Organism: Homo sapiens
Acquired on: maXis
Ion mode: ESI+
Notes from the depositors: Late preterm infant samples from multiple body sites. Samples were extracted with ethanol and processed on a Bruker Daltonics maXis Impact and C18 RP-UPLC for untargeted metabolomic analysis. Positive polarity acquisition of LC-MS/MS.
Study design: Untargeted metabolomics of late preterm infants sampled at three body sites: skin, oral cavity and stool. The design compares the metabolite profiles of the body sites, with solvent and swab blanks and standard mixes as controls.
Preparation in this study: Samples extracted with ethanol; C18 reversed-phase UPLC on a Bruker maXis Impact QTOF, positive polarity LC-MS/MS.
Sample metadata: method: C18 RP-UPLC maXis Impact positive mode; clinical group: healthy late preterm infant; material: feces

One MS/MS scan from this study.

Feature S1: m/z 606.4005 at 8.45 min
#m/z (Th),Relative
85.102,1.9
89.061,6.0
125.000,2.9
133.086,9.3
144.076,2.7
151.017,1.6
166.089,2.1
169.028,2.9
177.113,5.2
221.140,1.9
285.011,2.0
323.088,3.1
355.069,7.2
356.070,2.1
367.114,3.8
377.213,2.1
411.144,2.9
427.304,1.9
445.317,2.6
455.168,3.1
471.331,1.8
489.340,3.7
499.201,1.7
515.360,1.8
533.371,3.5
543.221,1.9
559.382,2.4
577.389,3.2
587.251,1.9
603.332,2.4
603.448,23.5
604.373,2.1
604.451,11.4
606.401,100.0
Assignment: Fragments with one fitting formula: 89.061 C4H9O2+, 85.102 C6H13+. Often a marker: 89.061 (polyethylene glycol unit); isomers are possible.
